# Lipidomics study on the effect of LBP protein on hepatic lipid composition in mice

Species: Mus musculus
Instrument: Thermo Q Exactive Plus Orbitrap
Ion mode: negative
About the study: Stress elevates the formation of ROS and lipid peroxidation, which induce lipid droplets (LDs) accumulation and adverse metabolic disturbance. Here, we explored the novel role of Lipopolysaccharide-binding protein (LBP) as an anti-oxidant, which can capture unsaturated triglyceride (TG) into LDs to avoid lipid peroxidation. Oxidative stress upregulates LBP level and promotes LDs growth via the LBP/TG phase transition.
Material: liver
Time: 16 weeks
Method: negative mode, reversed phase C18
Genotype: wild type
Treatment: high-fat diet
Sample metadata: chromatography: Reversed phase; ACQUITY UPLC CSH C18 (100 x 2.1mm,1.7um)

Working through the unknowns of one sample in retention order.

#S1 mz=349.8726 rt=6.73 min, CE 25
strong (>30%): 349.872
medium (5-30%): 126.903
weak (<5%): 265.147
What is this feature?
Reads as inorganic or metal-containing ion. A better scan would help confirm this.

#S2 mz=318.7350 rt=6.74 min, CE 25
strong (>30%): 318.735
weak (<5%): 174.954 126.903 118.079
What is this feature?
Reads as inorganic or metal-containing ion. A better scan would help confirm this.

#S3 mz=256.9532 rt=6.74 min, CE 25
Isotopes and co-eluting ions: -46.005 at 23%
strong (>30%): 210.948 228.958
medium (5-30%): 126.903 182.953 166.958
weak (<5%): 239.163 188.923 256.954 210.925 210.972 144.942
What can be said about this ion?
Reads as inorganic or metal-containing ion.

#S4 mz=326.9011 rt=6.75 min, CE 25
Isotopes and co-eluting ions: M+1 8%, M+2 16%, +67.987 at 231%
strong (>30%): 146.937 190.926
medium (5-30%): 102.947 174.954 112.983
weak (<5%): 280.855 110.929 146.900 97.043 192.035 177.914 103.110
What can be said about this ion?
Reads as inorganic or metal-containing ion.

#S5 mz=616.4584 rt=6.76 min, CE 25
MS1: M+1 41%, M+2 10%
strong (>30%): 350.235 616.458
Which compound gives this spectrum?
Ion formula probably C34H66NO6S-.
Annotated peaks: 350.235 C17H36NO4S-; 616.458 C34H66NO6S- (precursor)
Ranked candidates for C34H67NO6S [M-H]-: CC(C)CCCCCCCC=CCCC(O)CC(=O)NC(CS(=O)(=O)O)C(O)CCCCCCCCCCCC(C)C: 0.23; CCCCCCC=CCCC(O)C(=O)NC(CS(=O)(=O)O)C(O)CCCCCCCCCCCCCCCCCCC: 0.06; Flavocristamide A, CC(C)CCCCCCCCCC=CC(O)C(CS(=O)(=O)O)NC(=O)CC(O)CCCCCCCCCCCC(C)C: 0.05; CCCCCCC=CC(O)C(CS(=O)(=O)O)NC(=O)C(O)CCCCCCCCCCCCCCCCCCCCC: 0.04; CCCCCCCCCCCCCCCCC=CC(O)C(CS(=O)(=O)O)NC(=O)C(O)CCCCCCCCCCC: 0.03; something else: 0.59

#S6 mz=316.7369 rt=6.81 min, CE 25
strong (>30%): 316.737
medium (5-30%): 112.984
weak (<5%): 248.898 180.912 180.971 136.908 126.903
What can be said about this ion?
Reads as inorganic or metal-containing ion.

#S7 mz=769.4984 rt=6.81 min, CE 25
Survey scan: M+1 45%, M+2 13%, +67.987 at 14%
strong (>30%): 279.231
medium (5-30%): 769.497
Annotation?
Ion C42H74O10P-, likely [M-H]- of C42H75O10P; structure open. Class: Glycerophospholipids.
Annotated peaks: 279.231 C18H31O2-; 769.497 C42H74O10P- (precursor)

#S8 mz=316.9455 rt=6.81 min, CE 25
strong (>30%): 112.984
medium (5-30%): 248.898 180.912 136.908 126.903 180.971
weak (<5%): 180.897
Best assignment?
Reads as inorganic or metal-containing ion. The spectrum may be mixed.

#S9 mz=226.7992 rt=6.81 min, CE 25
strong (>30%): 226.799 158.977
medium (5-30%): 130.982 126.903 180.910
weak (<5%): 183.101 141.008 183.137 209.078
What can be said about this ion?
Reads as inorganic or metal-containing ion. The spectrum may be mixed.

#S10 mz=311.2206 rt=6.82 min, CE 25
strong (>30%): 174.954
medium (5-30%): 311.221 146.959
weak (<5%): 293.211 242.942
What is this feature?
Ion formula probably C18H31O4-. Much of the strong signal is not assigned to this ion. The spectrum may be mixed.

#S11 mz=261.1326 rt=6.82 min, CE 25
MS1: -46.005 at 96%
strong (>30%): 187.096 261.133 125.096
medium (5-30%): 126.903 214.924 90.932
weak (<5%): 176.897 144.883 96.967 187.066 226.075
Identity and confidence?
Ion formula probably C12H21O6-. The call may need more than this one scan.
Annotated peaks: 125.096 C8H13O-; 187.096 C9H15O4- (loss of C3H6O2); 261.133 C12H21O6- (precursor)

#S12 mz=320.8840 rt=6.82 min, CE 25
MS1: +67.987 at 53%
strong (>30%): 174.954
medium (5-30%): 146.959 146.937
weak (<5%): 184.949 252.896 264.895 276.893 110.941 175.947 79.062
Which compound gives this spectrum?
Reads as inorganic or metal-containing ion.

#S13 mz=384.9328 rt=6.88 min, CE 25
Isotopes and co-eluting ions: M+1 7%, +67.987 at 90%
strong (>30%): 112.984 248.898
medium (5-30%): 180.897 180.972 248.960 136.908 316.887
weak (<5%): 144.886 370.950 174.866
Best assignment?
Reads as inorganic or metal-containing ion.

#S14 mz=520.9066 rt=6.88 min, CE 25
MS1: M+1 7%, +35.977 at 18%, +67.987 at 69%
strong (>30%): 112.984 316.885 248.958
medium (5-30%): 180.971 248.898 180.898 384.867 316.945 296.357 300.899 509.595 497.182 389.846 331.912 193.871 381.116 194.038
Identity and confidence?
Reads as inorganic or metal-containing ion.

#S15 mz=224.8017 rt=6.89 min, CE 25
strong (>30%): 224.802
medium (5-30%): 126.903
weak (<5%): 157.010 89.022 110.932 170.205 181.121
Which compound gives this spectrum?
Reads as inorganic or metal-containing ion. A better scan would help confirm this.

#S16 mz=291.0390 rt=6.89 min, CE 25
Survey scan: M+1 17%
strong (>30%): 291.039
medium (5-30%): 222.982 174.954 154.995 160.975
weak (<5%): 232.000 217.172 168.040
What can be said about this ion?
Reads as inorganic or metal-containing ion.

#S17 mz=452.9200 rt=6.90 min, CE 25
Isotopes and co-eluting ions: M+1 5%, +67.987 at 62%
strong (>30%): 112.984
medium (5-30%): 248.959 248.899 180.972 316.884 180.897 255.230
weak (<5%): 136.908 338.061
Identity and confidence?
Reads as inorganic or metal-containing ion.

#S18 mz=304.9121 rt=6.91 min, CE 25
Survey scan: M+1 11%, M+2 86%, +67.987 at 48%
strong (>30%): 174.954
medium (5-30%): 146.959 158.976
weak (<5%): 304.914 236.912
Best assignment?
Reads as inorganic or metal-containing ion. A better scan would help confirm this.

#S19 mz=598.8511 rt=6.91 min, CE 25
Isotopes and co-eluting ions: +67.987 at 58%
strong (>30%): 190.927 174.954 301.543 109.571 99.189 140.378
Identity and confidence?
Reads as inorganic or metal-containing ion. A better scan would help confirm this.

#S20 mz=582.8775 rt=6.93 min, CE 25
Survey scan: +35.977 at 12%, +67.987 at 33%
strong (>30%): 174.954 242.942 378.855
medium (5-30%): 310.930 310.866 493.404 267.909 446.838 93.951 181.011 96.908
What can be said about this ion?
Reads as inorganic or metal-containing ion.

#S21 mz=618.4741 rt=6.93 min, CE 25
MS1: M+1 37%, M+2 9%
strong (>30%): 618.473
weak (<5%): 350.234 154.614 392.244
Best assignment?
Ion C34H68NO6S-, likely [M-H]- of C34H69NO6S; structure open. Class: Fatty Acyls.
Annotated peaks: 350.234 C17H36NO4S-; 392.244 C19H38NO5S-; 618.473 C34H68NO6S- (precursor)
Ranked candidates for C34H69NO6S [M-H]-: Sulfobacin A, CC(C)CCCCCCCCCCCC(O)CC(=O)NC(CS(=O)(=O)O)C(O)CCCCCCCCCCCC(C)C: 0.46; something else: 0.54

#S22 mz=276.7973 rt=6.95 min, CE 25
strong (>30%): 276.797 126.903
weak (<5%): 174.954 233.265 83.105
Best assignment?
Reads as inorganic or metal-containing ion.
